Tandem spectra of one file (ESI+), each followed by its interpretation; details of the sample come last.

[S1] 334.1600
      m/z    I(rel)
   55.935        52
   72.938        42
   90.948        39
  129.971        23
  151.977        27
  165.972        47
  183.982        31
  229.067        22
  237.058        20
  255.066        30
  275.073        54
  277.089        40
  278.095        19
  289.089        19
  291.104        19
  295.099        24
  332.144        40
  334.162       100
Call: Probably not a sample metabolite as such: iron adduct ion, FeC15H33NOCl+. (p = 0.90). Observed at 7.9 min.

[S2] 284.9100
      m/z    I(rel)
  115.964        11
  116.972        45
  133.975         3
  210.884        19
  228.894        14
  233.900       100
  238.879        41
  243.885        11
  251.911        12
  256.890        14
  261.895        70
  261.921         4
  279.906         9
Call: Reads as inorganic or metal-containing ion. (p = 0.80). Observed at 8.0 min.

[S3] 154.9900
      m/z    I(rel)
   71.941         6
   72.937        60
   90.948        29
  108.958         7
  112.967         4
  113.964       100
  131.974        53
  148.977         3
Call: Reads as inorganic or metal-containing ion. (p = 0.80). Observed at 8.0 min.

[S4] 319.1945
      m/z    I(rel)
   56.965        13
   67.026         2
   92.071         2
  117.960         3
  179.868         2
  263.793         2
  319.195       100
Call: Probably not a sample metabolite as such: calcium adduct ion, CaC18H31O2+. A better scan would help confirm this. (p = 0.74). Observed at 7.9 min.

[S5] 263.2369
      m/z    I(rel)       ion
   67.055        37   C5H7+
   69.070        13   C5H9+
   81.070        63   C6H9+
   83.086        12  C6H11+
   93.070        16   C7H9+
   95.086        68  C7H11+
  107.086        19  C8H11+
  109.101        43  C8H13+
  121.101        18  C9H13+
  123.117        19  C9H15+
  133.101        23 C10H13+
  135.117        16 C10H15+
  147.117        18 C11H15+
  149.132        13 C11H17+
  161.133        15 C12H17+
  163.148        13 C12H19+
  245.226        47 C18H29+
  263.237       100 C18H31O+ precursor
Call: Ion formula C18H31O+; adduct and structure open. Class: Fatty Acyls. (p = 1.00). Observed at 7.9 min.

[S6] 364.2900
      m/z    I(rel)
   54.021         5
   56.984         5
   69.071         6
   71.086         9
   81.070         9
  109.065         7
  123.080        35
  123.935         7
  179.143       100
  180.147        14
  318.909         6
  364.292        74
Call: Small ions: 123.080 C8H11O+, 81.070 C6H9+, 71.086 C5H11+, 69.071 C5H9+. Formula: undetermined. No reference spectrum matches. Observed at 8.0 min.

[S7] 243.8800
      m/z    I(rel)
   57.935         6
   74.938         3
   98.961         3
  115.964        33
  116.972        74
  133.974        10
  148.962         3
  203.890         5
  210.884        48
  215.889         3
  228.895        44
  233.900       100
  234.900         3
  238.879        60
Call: Reads as inorganic or metal-containing ion. (p = 0.80). Observed at 8.0 min.

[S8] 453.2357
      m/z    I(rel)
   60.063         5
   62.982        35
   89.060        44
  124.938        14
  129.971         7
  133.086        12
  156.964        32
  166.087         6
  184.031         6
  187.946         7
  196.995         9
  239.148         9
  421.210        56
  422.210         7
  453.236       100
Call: Tentative composition C22H39NaO6P+. This ion alone may not settle the call. Observed at 7.8 min.

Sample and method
Species: Mus musculus
Acquired on: Q Exactive
Extract: methanol-water (1:1)
Material: jejunum
Method: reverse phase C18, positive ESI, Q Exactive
Title: ABX 3D Mouse Plates 1-16
